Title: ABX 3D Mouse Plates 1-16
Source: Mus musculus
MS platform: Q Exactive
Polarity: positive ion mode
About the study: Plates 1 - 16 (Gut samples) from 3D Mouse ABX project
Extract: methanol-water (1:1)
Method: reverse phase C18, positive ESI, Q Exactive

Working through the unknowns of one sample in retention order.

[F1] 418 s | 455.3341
115.0367 / 39 (C3H8NaO3+) | 363.2870 / 3 (C21H40NaO3+ (loss of C3H8O3)) | 455.3347 / 100 (C24H48NaO6+ (precursor))
-> Likely formula C24H48O6 ([M+Na]+, ion C24H48NaO6+).

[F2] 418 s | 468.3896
62.0605 / 4 | 89.0598 / 100 | 98.9846 / 8 | 107.0703 / 2 | 133.0861 / 64 | 155.0104 / 15 | 177.1123 / 17 | 283.1750 / 34 (C12H27O7+ (loss of C12H27N)) | 284.1776 / 4 | 295.3187 / 9
-> Likely formula C24H50O7 ([M+NH4]+, ion C24H54NO7+). Likely class: Organooxygen compounds.
Possible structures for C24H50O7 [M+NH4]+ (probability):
Hexaethylene glycol monododecyl ether, CCCCCCCCCCCCOCCOCCOCCOCCOCCOCCO: 0.15
CCCCCCCCCCC(C)OCCOCCOCCOCCOCCOCCO (in silico): 0.05
CCCCCCCC(CCCC)OCCOCCOCCOCCOCCOCCO: 0.04
other: 0.76

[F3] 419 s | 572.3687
64.9981 / 5 | 73.9390 / 5 | 86.0965 / 13 (C5H12N+) | 104.1071 / 100 (C5H14NO+) | 140.0683 / 73 (C5H11NNaO2+) | 146.9819 / 13 (C2H5NaO4P+) | 189.8523 / 6 | 269.3114 / 7 | 311.3629 / 6 | 513.2920 / 14
-> Likely formula C28H56NO7P ([M+Na]+, ion C28H56NNaO7P+). Likely class: Glycerophospholipids. This scan alone may not settle the call.

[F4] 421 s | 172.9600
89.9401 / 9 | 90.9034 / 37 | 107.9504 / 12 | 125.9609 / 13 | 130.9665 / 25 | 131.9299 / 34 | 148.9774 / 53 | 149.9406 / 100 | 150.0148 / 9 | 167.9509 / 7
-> Reads as inorganic or metal-containing ion.

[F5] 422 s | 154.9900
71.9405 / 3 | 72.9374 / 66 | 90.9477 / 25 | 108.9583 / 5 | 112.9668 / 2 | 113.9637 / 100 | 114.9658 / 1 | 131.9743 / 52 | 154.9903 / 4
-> Reads as inorganic or metal-containing ion.

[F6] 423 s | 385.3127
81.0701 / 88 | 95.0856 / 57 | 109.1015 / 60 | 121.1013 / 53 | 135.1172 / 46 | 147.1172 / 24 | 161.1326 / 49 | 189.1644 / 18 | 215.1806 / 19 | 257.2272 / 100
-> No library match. Formula: undetermined. By mass alone: 161.1326 C12H17+, 147.1172 C11H15+, 135.1172 C10H15+, 121.1013 C9H13+, 109.1015 C8H13+, 95.0856 C7H11+, 81.0701 C6H9+.

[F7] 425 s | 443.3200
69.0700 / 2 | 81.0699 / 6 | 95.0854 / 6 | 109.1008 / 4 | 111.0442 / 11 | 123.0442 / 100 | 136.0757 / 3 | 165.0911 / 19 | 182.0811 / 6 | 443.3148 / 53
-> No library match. Formula: undetermined. By mass alone: 123.0442 C7H7O2+, 111.0442 C6H7O2+, 95.0854 C7H11+, 81.0699 C6H9+.

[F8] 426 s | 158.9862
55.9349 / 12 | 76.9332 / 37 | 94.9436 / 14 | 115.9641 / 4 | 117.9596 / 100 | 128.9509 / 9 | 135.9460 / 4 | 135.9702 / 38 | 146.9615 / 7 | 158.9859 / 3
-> Reads as inorganic or metal-containing ion.

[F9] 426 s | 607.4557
59.0496 / 35 (C3H7O+) | 150.0110 / 6 | 167.0703 / 10 (C9H11O3+) | 194.9056 / 5 | 337.2349 / 72 (C18H34NaO4+) | 338.2372 / 6 | 607.4555 / 100 (C34H64NaO7+ (precursor))
-> Ion formula probably C34H64NaO7+. Another ion of the same compound would help confirm this.

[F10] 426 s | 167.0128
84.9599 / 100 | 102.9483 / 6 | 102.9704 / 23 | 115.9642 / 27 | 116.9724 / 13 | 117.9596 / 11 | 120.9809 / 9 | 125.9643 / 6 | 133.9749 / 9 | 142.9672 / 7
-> Reads as inorganic or metal-containing ion.

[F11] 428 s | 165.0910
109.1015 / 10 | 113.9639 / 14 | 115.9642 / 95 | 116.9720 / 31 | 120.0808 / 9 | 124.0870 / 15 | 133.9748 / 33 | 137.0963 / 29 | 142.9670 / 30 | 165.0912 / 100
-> Ion formula probably C10H13O2+. Possibly formed in the source. Much of the strong signal is not assigned to this ion.

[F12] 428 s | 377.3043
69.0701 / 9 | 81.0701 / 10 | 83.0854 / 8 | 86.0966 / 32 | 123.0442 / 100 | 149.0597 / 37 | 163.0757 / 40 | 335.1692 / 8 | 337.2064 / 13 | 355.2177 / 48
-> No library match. Formula: undetermined. By mass alone: 123.0442 C7H7O2+, 86.0966 C5H12N+, 83.0854 C6H11+, 81.0701 C6H9+, 69.0701 C5H9+. Possible markers: 86.0966 (leucine or isoleucine immonium).

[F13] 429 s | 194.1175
58.0656 / 16 (C3H8N+ (loss of C8H8O2)) | 107.0492 / 2 | 111.9684 / 15 | 112.9669 / 9 | 129.9791 / 6 | 130.9668 / 5 | 130.9774 / 5 | 135.0441 / 55 (C8H7O2+ (loss of C3H9N)) | 148.9770 / 13 | 194.1176 / 100 (C11H16NO2+ (precursor))
-> Likely formula C11H16NO2 ([M]+, ion C11H16NO2+).
Possible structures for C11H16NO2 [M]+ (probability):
(4-carboxyphenyl)methyl-trimethylazanium, C[N+](C)(C)Cc1ccc(C(=O)O)cc1: 0.52
other: 0.48

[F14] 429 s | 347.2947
57.0704 / 2 | 63.0136 / 2 | 63.9809 / 2 | 88.0028 / 2 | 119.0949 / 2 | 123.0441 / 100 (C7H7O2+) | 168.9929 / 2 | 191.9731 / 2 | 292.0234 / 2 | 347.2970 / 18 (C23H39O2+ (precursor))
-> Ion formula probably C23H39O2+.
Possible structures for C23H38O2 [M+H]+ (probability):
hexadecyl benzoate, CCCCCCCCCCCCCCCCOC(=O)c1ccccc1: 0.15
hexadecan-2-yl benzoate, CCCCCCCCCCCCCCC(C)OC(=O)c1ccccc1: 0.04
other: 0.81

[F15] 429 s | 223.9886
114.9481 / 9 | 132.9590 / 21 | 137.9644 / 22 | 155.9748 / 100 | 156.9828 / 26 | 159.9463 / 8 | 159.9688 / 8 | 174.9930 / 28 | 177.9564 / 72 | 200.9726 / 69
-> Reads as inorganic or metal-containing ion.

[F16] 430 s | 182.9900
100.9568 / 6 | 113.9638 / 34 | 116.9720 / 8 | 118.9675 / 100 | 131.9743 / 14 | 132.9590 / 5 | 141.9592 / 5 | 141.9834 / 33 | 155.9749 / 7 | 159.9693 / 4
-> Reads as inorganic or metal-containing ion.

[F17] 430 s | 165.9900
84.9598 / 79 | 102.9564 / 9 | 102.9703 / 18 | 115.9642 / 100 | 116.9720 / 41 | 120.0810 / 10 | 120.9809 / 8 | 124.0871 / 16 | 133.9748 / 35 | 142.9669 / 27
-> Reads as inorganic or metal-containing ion. This scan alone may not settle the call.

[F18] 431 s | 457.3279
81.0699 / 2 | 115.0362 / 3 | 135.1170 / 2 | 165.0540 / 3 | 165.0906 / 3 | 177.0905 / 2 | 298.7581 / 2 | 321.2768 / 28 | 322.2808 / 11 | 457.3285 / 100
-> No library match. Formula: undetermined. By mass alone: 135.1170 C10H15+, 81.0699 C6H9+.

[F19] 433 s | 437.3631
69.0702 / 18 (C5H9+) | 83.0857 / 7 (C6H11+) | 97.1012 / 19 (C7H13+) | 113.0000 / 29 | 123.0441 / 100 (C7H7O2+) | 137.0599 / 25 (C8H9O2+) | 149.0599 / 23 (C9H9O2+) | 163.0757 / 31 (C10H11O2+) | 169.0262 / 45 | 419.3517 / 8 (C27H47O3+ (loss of H2O))
-> Likely formula C27H48O4 ([M+H]+, ion C27H49O4+).
Possible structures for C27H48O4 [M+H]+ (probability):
OCCCCCCCCCCCCCCCCCCCC(O)Cc1cc(O)cc(O)c1 (in silico): 0.09
CCCCCCCCC(O)C(O)CCCCCCCCCCCc1cc(O)cc(O)c1 (in silico): 0.04
other: 0.87

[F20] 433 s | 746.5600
59.0496 / 4 (C3H7O+) | 87.0442 / 4 | 89.0598 / 100 (C4H9O2+) | 133.0862 / 61 (C6H13O3+) | 177.1125 / 12 (C8H17O4+) | 184.0730 / 4 | 288.6821 / 3 | 356.8360 / 4 | 358.7961 / 4 | 431.7945 / 4
-> Likely formula C37H76O13 ([M+NH4]+, ion C37H80NO13+). Likely class: Organooxygen compounds.
Possible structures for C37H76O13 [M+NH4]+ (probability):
CCCCCCCCCCCCCOCCOCCOCCOCCOCCOCCOCCOCCOCCOCCOCCOCCO: 0.46
CC(C)CCCCCCCCCCOCCOCCOCCOCCOCCOCCOCCOCCOCCOCCOCCOCCO: 0.04
other: 0.50

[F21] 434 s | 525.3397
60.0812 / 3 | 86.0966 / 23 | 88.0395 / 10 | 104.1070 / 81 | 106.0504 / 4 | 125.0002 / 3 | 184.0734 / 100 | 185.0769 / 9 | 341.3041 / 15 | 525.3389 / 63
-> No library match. Formula: undetermined. By mass alone: 104.1070 C5H14NO+, 88.0395 C3H6NO2+, 86.0966 C5H12N+. Possible markers: 104.1070 (choline).

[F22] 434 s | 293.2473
67.0546 / 61 (C5H7+) | 81.0701 / 96 (C6H9+) | 93.0700 / 12 (C7H9+) | 95.0856 / 100 (C7H11+ (loss of C12H22O2)) | 109.1013 / 50 (C8H13+ (loss of C11H20O2)) | 121.1014 / 11 (C9H13+ (loss of C10H20O2)) | 123.1170 / 28 (C9H15+ (loss of C10H18O2)) | 137.1328 / 16 (C10H17+ (loss of C9H16O2)) | 151.1117 / 11 (C10H15O+ (loss of C9H18O)) | 293.2475 / 15 (C19H33O2+ (precursor))
-> Tentatively the lipid FA 18:3 methyl ester (C19H32O2, [M+H]+).

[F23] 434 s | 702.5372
59.0496 / 10 (C3H7O+) | 87.0443 / 12 (C4H7O2+) | 89.0598 / 100 (C4H9O2+) | 117.0912 / 4 | 131.0703 / 3 | 133.0861 / 61 (C6H13O3+) | 134.0899 / 2 | 177.1123 / 20 (C8H17O4+) | 221.1386 / 2 | 503.3078 / 3
-> Ion formula probably C35H76NO12+.
Possible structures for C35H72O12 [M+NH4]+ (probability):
CCCCCCCCCCCCCOCCOCCOCCOCCOCCOCCOCCOCCOCCOCCOCCO: 0.41
other: 0.59

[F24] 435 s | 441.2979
76.0234 / 5 | 109.1016 / 8 (C8H13+) | 115.0642 / 6 | 129.1293 / 6 | 151.1055 / 6 | 165.0912 / 54 (C10H13O2+) | 197.9139 / 6 | 346.9335 / 6 | 384.0314 / 7 | 441.2975 / 100 (C26H42NaO4+ (precursor))
-> Likely formula C26H42O4 ([M+Na]+, ion C26H42NaO4+). Likely class: Prenol lipids.
Possible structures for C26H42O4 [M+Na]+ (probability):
Maxacalcitol, C=C1C(=CC=C2CCCC3(C)C2CCC3C(C)OCCC(C)(C)O)CC(O)CC1O: 0.30
other: 0.70

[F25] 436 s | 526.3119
57.0703 / 10 (C4H9+) | 60.0447 / 11 (C2H6NO+) | 85.1013 / 11 (C6H13+) | 88.0394 / 74 (C3H6NO2+) | 104.1070 / 47 (C5H14NO+) | 106.0499 / 41 (C3H8NO3+) | 155.0107 / 44 (C3H8O5P+) | 184.0739 / 65 (C5H15NO4P+) | 185.0763 / 13 | 341.3065 / 100 (C21H41O3+ (loss of C3H8NO6P))
-> Tentatively the lipid LPS 18:0 (C24H48NO9P, [M+H]+). This scan alone may not settle the call.

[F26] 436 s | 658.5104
59.0496 / 7 (C3H7O+) | 73.0652 / 2 | 87.0442 / 8 (C4H7O2+) | 89.0598 / 100 (C4H9O2+) | 117.0908 / 2 | 131.0704 / 2 | 133.0860 / 68 (C6H13O3+) | 177.1122 / 17 (C8H17O4+) | 327.2036 / 1 | 459.2807 / 7 (C20H43O11+ (loss of C13H29N))
-> Likely formula C33H68O11 ([M+NH4]+, ion C33H72NO11+). Likely class: Organooxygen compounds.
Possible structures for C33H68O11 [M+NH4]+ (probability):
C13-Alcohol-10-ethoxylate, CCCCCCCCCCCCCOCCOCCOCCOCCOCCOCCOCCOCCOCCOCCO: 0.23
CCCCCCCCCCCC(C)OCCOCCOCCOCCOCCOCCOCCOCCOCCOCCO: 0.20
CC(C)CCCCCCCCCCOCCOCCOCCOCCOCCOCCOCCOCCOCCOCCO: 0.05
other: 0.52

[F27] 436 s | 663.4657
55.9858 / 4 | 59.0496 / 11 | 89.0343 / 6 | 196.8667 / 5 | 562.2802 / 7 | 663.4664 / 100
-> Ion formula C33H68NaO11+; adduct and structure open. Another ion of the same compound would help confirm this.

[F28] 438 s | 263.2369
67.0546 / 64 (C5H7+ (loss of C13H24O)) | 69.0702 / 21 (C5H9+ (loss of C13H22O)) | 81.0701 / 93 (C6H9+ (loss of C12H22O)) | 93.0701 / 21 (C7H9+ (loss of C11H22O)) | 95.0856 / 100 (C7H11+ (loss of C11H20O)) | 109.1014 / 46 (C8H13+ (loss of C10H18O)) | 121.1011 / 30 (C9H13+ (loss of C9H18O)) | 123.1170 / 29 (C9H15+ (loss of C9H16O)) | 245.2261 / 42 (C18H29+ (loss of H2O)) | 263.2366 / 92 (C18H31O+ (precursor))
-> Ion formula C18H31O+; adduct and structure open. Likely class: Fatty Acyls.

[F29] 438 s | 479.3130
77.0073 / 3 | 126.0218 / 6 | 136.1196 / 4 | 162.1178 / 3 | 187.0368 / 19 (C9H8NaO3+) | 315.2290 / 5 (C19H32NaO2+ (loss of C10H12O2)) | 337.2549 / 3 | 353.4011 / 3 | 395.2568 / 22 | 479.3151 / 100 (C29H44NaO4+ (precursor))
-> Ion formula C29H44NaO4+; adduct and structure open. This scan alone may not settle the call.

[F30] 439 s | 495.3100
95.0858 / 8 (C7H11+) | 98.9841 / 45 (H4O4P+) | 104.1071 / 31 | 112.9416 / 6 | 155.0106 / 100 (C3H8O5P+) | 173.0205 / 10 (C3H10O6P+) | 184.0735 / 28 (C9H12O4+•) | 256.2613 / 8 | 495.3080 / 68 (C24H48O8P+ (precursor))
-> Tentatively the lipid LPG O-18:2 (C24H47O8P, [M+H]+).

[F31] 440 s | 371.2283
66.9642 / 5 | 84.9598 / 9 | 89.0599 / 100 (C4H9O2+) | 133.0861 / 47 (C6H13O3+) | 177.1118 / 11 (C8H17O4+ (loss of C8H18O5))
-> [M+H]+ of C16H34O9; best candidate, uncertain: Octaethylene glycol, OCCOCCOCCOCCOCCOCCOCCOCCO. Likely class: Organooxygen compounds.
Possible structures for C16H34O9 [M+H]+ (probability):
Octaethylene glycol, OCCOCCOCCOCCOCCOCCOCCOCCO: 0.53
other: 0.47

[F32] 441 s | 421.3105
69.0704 / 12 (C5H9+) | 89.0595 / 42 | 123.0444 / 13 (C7H7O2+) | 123.1173 / 8 (C9H15+) | 124.0477 / 9 | 133.0859 / 32 | 165.0913 / 100 (C10H13O2+) | 201.1643 / 12 (C15H21+) | 205.1231 / 12 (C13H17O2+) | 239.1495 / 9
-> Ion formula probably C29H41O2+. This scan alone may not settle the call.
Possible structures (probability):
CC(C)=CCCC(C)=CC=CC(C)=CC=CC1(C)CCc2c(C)c(O)c(C)c(C)c2O1 as [M+H]+: 0.16
COc1cc(C)c(OC)c(CC=C(C)CC(O)C=C(C)CCC=C(C)C(O)CC=C(C)C)c1 as [M+H-2H2O]+ (in silico): 0.06
other: 0.78

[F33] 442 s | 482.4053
57.0703 / 1 | 87.0443 / 3 | 89.0598 / 100 | 107.0706 / 3 | 133.0860 / 62 | 177.1124 / 16 | 195.1234 / 5 (C8H19O5+) | 239.1493 / 4 | 283.1750 / 45 (C12H27O7+ (loss of C13H29N)) | 284.1783 / 3
-> Likely formula C25H52O7 ([M+NH4]+, ion C25H56NO7+). Likely class: Organooxygen compounds.
Possible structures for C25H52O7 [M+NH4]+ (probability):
CCCCCCCCCCCCCOCCOCCOCCOCCOCCOCCO: 0.27
CCCCCCCCCCCC(C)OCCOCCOCCOCCOCCOCCO (in silico): 0.08
other: 0.65

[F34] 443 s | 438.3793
89.0598 / 100 | 112.9999 / 5 | 123.0438 / 8 (C7H7O2+) | 133.0861 / 57 | 169.0264 / 4 | 177.1122 / 8 | 239.1492 / 53 (C10H23O6+ (loss of C13H29N)) | 240.1526 / 4 | 319.1938 / 6 | 337.2047 / 8
-> Likely formula C23H48O6 ([M+NH4]+, ion C23H52NO6+). Likely class: Organooxygen compounds.
Possible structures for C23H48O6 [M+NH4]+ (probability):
2-[2-[2-[2-(2-tridecoxyethoxy)ethoxy]ethoxy]ethoxy]ethanol, CCCCCCCCCCCCCOCCOCCOCCOCCOCCO: 0.13
CCCCCCCCCCCC(C)OCCOCCOCCOCCOCCO (in silico): 0.08
CCCCCCCC(CCCCC)OCCOCCOCCOCCOCCO: 0.03
other: 0.76
